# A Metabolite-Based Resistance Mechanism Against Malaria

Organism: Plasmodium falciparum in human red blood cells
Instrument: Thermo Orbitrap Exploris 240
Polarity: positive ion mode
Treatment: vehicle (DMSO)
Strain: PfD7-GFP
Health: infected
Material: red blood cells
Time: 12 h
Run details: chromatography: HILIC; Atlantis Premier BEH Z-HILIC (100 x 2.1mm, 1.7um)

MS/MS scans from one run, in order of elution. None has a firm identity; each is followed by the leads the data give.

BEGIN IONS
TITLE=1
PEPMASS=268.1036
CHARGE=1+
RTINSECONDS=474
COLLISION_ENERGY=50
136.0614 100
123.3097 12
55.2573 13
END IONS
The ion is C10H14N5O4+. This scan alone may not settle the call. (p = 0.95).
Structure candidates for C10H13N5O4 [M+H]+, most likely first: 2-(hydroxymethyl)-5-(2-imino-1H-purin-9-yl)oxolane-3,4-diol, N=c1nc2c(c[nH]1)ncn2C1OC(CO)C(O)C1O, p=0.18; 2-(6-aminopurin-9-yl)oxane-3,4,5-triol, Nc1ncnc2c1ncn2C1OCC(O)C(O)C1O, p=0.04; Adenosine, Nc1ncnc2c1ncn2C1OC(CO)C(O)C1O, p=0.04; something else, p=0.74
Assigned peaks: 136.0614 C5H6N5+ (loss of C5H8O4)

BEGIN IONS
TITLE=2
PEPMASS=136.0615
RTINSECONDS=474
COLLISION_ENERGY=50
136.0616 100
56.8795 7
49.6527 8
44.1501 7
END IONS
The ion is C5H6N5+. This scan alone may not settle the call.

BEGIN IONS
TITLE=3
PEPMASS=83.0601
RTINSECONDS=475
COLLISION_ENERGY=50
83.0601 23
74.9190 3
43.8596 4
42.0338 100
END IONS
The ion is C4H7N2+. This scan alone may not settle the call. (p = 0.98).
Assigned peaks: 42.0338 C2H4N+ (loss of C2H3N); 83.0601 precursor

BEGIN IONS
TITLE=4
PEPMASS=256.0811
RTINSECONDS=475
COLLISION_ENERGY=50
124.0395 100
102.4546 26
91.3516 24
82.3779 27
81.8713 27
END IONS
The ion is C11H14NO6+. This scan alone may not settle the call. Some main peaks are unassigned, so the spectrum may be mixed.

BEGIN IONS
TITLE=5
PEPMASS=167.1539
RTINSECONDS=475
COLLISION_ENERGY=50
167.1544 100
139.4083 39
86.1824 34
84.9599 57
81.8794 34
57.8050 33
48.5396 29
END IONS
Tentative composition C10H19N2+. This ion alone may not settle the call. Some main peaks are unassigned, so the spectrum may be mixed. The spectrum may be mixed.

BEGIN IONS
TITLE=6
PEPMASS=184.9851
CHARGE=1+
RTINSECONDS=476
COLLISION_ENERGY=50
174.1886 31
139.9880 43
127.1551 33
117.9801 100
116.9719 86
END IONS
Likely inorganic or metal-containing ion. This scan alone may not settle the call. (p = 0.78)

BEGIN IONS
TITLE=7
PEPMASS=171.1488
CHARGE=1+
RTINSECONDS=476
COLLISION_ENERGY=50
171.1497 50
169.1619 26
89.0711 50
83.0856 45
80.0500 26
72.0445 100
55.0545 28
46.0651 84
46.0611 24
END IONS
Likely 3-Cyclohexyl-1,1-dimethylurea, CN(C)C(=O)NC1CCCCC1 (C9H18N2O, [M+H]+). Class: Organic carbonic acids and derivatives. (p = 0.87).
Structure candidates for C9H18N2O [M+H]+, most likely first: 3-Cyclohexyl-1,1-dimethylurea, CN(C)C(=O)NC1CCCCC1, p=0.87; something else, p=0.13
Assigned peaks: 46.0651 C2H8N+ (loss of C7H11NO); 55.0545 C4H7+ (loss of C5H12N2O); 72.0445 C3H6NO+ (loss of C6H13N); 80.0500 C5H6N+ (loss of C4H13NO); 83.0856 C6H11+ (loss of C3H8N2O); 89.0711 C3H9N2O+ (loss of C6H10); 171.1497 precursor

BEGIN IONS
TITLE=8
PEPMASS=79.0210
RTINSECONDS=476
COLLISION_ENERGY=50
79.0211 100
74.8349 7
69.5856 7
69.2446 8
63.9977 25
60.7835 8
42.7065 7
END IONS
The ion is C2H7OS+. This scan alone may not settle the call.
